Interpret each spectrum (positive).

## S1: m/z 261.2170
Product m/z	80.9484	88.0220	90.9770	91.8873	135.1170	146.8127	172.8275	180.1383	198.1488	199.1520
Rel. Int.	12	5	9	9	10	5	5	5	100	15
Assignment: Tentative composition C13H29N2O3+. Another ion of the same compound would help confirm this. It comes off at 194 s.
Peak formulas, by exact mass: 135.1170 = C10H15+; 180.1383 = C11H18NO+ loss of C2H11NO2; 198.1488 = C11H20NO2+ loss of C2H9NO

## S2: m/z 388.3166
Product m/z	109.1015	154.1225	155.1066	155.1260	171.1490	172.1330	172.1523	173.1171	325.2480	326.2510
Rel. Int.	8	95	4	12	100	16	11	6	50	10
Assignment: Fragments with one fitting formula: 109.1015 C8H13+. Ranked ion formulas (unconfirmed): C20H42N3O4+ (60% of fragment height). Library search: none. It comes off at 194 s.

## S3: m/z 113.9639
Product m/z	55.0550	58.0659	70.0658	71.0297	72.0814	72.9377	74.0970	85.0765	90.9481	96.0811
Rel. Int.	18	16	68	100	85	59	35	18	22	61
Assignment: Likely iron adduct ion: FeC2H4NO+. This scan alone may not settle the call. It comes off at 195 s.

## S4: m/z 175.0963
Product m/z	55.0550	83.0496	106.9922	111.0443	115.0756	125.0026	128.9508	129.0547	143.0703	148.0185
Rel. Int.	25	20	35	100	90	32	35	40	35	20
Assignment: [M+H]+ of C8H14O4, probably Dimethyl adipate, COC(=O)CCCCC(=O)OC. Class: Fatty Acyls. It comes off at 195 s.
Peak formulas, by exact mass: 55.0550 = C4H7+; 83.0496 = C5H7O+ loss of C3H8O3; 111.0443 = C6H7O2+ loss of C2H8O2; 115.0756 = C6H11O2+ loss of C2H4O2; 129.0547 = C6H9O3+ loss of C2H6O; 143.0703 = C7H11O3+ loss of CH4O
Ranked candidates for C8H14O4 [M+H]+: Dimethyl adipate, COC(=O)CCCCC(=O)OC: 0.75; none of these: 0.25

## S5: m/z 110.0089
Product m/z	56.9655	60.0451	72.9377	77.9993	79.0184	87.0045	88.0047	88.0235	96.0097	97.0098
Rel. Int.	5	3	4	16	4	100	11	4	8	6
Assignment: Likely magnesium adduct ion: MgC3H4NO2+. It comes off at 196 s.

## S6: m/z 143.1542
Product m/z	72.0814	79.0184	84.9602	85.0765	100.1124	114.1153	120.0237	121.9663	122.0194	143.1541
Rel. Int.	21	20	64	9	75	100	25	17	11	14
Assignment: Ion C8H19N2+, likely [M+H]+ of C8H18N2; structure open. It comes off at 199 s.
Peak formulas, by exact mass: 72.0814 = C4H10N+ loss of C4H9N; 85.0765 = C4H9N2+ loss of C4H10; 100.1124 = C6H14N+ loss of C2H5N; 143.1541 = C8H19N2+ (precursor)

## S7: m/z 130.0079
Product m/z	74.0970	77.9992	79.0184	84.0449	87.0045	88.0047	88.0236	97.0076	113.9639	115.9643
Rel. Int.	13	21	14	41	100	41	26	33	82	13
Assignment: Fragments with one fitting formula: 79.0184 C5H3O+. Formula: undetermined. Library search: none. It comes off at 200 s.

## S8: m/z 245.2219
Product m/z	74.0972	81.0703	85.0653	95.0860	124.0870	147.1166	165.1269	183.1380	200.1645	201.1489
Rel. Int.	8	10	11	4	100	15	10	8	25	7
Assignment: Neutral losses: C2H7N to 200.1645. Fragments with one fitting formula: 85.0653 C5H9O+, 74.0972 C4H12N+. Formula: undetermined. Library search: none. It comes off at 202 s.

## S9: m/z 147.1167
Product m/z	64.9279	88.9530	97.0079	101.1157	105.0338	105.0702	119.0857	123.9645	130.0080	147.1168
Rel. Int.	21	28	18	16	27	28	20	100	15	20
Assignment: Ion formula C11H15+; adduct and structure open. Possibly formed in the source. Much of the strong signal is not assigned to this ion. It comes off at 204 s.

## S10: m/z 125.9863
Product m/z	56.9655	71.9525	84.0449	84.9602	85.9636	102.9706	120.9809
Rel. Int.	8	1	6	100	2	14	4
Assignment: Likely calcium adduct ion: CaC3H4NO2+. It comes off at 205 s.

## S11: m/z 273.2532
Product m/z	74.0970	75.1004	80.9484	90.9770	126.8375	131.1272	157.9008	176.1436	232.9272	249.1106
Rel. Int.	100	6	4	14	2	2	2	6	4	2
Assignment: Tentative composition C15H33N2O2+. It comes off at 206 s.
Peak formulas, by exact mass: 74.0970 = C4H12N+

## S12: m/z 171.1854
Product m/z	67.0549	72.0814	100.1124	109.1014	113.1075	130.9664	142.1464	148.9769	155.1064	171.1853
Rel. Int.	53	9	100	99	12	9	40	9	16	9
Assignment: Ion C10H23N2+, likely [M+H]+ of C10H22N2; structure open. It comes off at 209 s.
Peak formulas, by exact mass: 67.0549 = C5H7+; 72.0814 = C4H10N+ loss of C6H13N; 100.1124 = C6H14N+ loss of C4H9N; 113.1075 = C6H13N2+ loss of C4H10; 171.1853 = C10H23N2+ (precursor)

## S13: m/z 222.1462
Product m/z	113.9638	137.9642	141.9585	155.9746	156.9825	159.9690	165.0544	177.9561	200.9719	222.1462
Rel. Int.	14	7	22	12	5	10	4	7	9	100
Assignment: Ion formula C11H21NNaO2+; adduct and structure open. Another ion of the same compound would help confirm this. It comes off at 210 s.

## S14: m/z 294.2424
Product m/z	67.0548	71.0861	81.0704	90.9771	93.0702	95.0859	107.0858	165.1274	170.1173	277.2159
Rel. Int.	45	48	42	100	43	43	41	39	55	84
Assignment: Tentative composition C18H32NO2+. It comes off at 210 s.
Peak formulas, by exact mass: 67.0548 = C5H7+; 71.0861 = C5H11+; 81.0704 = C6H9+; 93.0702 = C7H9+; 95.0859 = C7H11+; 107.0858 = C8H11+; 165.1274 = C11H17O+; 170.1173 = C9H16NO2+; 277.2159 = C18H29O2+ loss of NH3

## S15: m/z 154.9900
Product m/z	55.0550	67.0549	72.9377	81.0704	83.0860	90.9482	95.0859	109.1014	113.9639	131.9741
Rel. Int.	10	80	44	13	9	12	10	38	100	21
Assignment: Likely iron adduct ion: FeC4H7N2O+. It comes off at 211 s.

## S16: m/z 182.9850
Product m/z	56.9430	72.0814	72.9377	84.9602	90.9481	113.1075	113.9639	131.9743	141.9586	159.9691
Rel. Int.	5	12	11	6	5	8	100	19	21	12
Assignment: Likely inorganic or metal-containing ion. It comes off at 211 s.

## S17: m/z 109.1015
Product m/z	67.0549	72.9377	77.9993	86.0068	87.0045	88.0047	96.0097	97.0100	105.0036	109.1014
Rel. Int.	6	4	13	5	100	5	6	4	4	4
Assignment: Ion formula C8H13+; adduct and structure open. Possibly formed in the source. Much of the strong signal is not assigned to this ion. It comes off at 211 s.

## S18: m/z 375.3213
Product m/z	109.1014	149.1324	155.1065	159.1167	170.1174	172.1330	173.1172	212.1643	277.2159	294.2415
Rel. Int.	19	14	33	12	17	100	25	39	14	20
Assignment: Fragments with one fitting formula: 159.1167 C12H15+, 149.1324 C11H17+, 109.1014 C8H13+. Ranked ion formulas (unconfirmed): C20H43N2O4+ (68% of fragment height). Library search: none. It comes off at 212 s.

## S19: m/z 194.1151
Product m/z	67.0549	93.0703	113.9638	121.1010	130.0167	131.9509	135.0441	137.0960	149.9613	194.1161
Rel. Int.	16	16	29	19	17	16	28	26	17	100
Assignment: Likely inorganic or metal-containing ion. This scan alone may not settle the call. It comes off at 212 s.

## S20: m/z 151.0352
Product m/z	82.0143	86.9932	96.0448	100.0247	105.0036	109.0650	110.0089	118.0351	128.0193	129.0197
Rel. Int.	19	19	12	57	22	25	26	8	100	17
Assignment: Likely magnesium adduct ion: MgC5H7N2O2+. It comes off at 214 s.

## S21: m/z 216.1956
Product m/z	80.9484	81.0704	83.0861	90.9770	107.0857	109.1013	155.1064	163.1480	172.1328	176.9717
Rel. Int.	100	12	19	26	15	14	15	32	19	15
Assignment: Ion formula C12H26NO2+; adduct and structure open. It comes off at 215 s.
Peak formulas, by exact mass: 81.0704 = C6H9+; 83.0861 = C6H11+; 107.0857 = C8H11+; 109.1013 = C8H13+; 163.1480 = C12H19+ loss of 2 H2O + NH3; 172.1328 = C9H18NO2+ loss of C3H8

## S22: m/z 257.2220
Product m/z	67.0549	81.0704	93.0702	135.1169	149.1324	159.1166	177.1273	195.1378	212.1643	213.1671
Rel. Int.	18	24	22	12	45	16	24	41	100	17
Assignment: Tentative composition C14H29N2O2+. The call may need more than this one scan. It comes off at 216 s.
Peak formulas, by exact mass: 67.0549 = C5H7+; 81.0704 = C6H9+; 93.0702 = C7H9+; 135.1169 = C10H15+; 149.1324 = C11H17+; 212.1643 = C12H22NO2+ loss of C2H7N
Ranked candidates for C14H28N2O2 [M+H]+: N-[2-(hexanoylamino)ethyl]hexanamide, CCCCCC(=O)NCCNC(=O)CCCCC: 0.22; none of these: 0.78

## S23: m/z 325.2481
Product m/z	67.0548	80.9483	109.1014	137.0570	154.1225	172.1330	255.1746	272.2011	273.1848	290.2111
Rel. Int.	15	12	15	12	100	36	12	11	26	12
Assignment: Ion C18H33N2O3+, likely [M+H]+ of C18H32N2O3; structure open. It comes off at 218 s.
Peak formulas, by exact mass: 67.0548 = C5H7+; 109.1014 = C8H13+; 154.1225 = C9H16NO+; 172.1330 = C9H18NO2+; 272.2011 = C18H26NO+ loss of 2 H2O + NH3; 290.2111 = C18H28NO2+ loss of H2O + NH3

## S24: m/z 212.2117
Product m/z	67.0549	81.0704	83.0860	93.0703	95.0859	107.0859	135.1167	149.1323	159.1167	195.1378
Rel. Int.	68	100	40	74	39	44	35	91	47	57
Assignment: Tentative composition C12H26N3+. Another ion of the same compound would help confirm this. It comes off at 218 s.
Peak formulas, by exact mass: 67.0549 = C5H7+; 81.0704 = C6H9+; 83.0860 = C6H11+; 93.0703 = C7H9+; 95.0859 = C7H11+; 107.0859 = C8H11+

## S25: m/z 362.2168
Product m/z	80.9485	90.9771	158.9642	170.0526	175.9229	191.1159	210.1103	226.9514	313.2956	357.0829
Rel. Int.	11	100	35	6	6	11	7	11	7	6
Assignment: Ion formula C17H32NO7+; adduct and structure open. This scan alone may not settle the call. Much of the strong signal is not assigned to this ion. It comes off at 219 s.

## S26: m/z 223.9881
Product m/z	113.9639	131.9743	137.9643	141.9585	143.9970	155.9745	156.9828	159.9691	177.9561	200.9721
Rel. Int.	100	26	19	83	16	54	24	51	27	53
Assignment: Likely inorganic or metal-containing ion. It comes off at 219 s.

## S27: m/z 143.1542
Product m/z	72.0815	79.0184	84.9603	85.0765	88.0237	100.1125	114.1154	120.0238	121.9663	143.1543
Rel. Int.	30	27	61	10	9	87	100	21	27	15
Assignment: Ion C8H19N2+, likely [M+H]+ of C8H18N2; structure open. It comes off at 220 s.
Peak formulas, by exact mass: 72.0815 = C4H10N+ loss of C4H9N; 85.0765 = C4H9N2+ loss of C4H10; 100.1125 = C6H14N+ loss of C2H5N; 143.1543 = C8H19N2+ (precursor)

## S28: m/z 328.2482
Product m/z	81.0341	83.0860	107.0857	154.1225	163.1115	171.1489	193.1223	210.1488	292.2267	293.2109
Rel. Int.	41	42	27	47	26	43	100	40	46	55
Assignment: Tentative composition C18H34NO4+. It comes off at 221 s.
Peak formulas, by exact mass: 81.0341 = C5H5O+; 83.0860 = C6H11+; 107.0857 = C8H11+; 154.1225 = C9H16NO+; 163.1115 = C11H15O+; 210.1488 = C12H20NO2+; 292.2267 = C18H30NO2+ loss of 2 H2O; 293.2109 = C18H29O3+ loss of H2O + NH3

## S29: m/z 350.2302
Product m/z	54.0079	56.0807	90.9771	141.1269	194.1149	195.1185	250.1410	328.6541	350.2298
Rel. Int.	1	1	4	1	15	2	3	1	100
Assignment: Ion C18H33NNaO4+, likely [M+Na]+ of C18H33NO4; structure open. It comes off at 222 s.
Peak formulas, by exact mass: 141.1269 = C9H17O+; 194.1149 = C9H17NNaO2+; 250.1410 = C12H21NNaO3+; 350.2298 = C18H33NNaO4+ (precursor)

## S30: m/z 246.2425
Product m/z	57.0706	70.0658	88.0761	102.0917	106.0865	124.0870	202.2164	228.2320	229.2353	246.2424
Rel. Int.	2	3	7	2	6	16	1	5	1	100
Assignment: Ion formula C14H32NO2+; adduct and structure open. Class: Fatty Acyls. It comes off at 223 s.
Peak formulas, by exact mass: 57.0706 = C4H9+; 228.2320 = C14H30NO+ loss of H2O; 246.2424 = C14H32NO2+ (precursor)

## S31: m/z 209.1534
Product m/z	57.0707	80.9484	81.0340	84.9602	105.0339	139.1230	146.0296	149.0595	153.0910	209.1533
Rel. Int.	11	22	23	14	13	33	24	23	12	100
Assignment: Ion formula C13H21O2+; adduct and structure open. This scan alone may not settle the call. It comes off at 224 s.

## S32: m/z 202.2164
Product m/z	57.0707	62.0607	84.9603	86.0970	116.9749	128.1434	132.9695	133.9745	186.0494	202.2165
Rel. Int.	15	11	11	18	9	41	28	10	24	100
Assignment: Ion C12H28NO+, likely [M+H]+ of C12H27NO; structure open. It comes off at 224 s.

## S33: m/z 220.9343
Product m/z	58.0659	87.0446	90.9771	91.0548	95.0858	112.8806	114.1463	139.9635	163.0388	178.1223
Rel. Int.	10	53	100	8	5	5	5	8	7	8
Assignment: Likely inorganic or metal-containing ion. This scan alone may not settle the call. It comes off at 227 s.

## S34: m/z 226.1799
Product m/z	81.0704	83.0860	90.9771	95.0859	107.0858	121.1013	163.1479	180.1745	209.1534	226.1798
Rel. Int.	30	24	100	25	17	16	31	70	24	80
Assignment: Tentative composition C13H24NO2+. It comes off at 228 s.
Peak formulas, by exact mass: 81.0704 = C6H9+; 83.0860 = C6H11+; 95.0859 = C7H11+; 107.0858 = C8H11+; 121.1013 = C9H13+; 163.1479 = C12H19+ loss of CH5NO2; 180.1745 = C12H22N+ loss of CH2O2; 209.1534 = C13H21O2+ loss of NH3; 226.1798 = C13H24NO2+ (precursor)

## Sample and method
Mass spectrometer: Q Exactive
Study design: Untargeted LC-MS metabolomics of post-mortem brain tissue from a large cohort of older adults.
Sample: run type: blank
Study: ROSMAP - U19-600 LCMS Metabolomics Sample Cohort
Tags: brain
Accession: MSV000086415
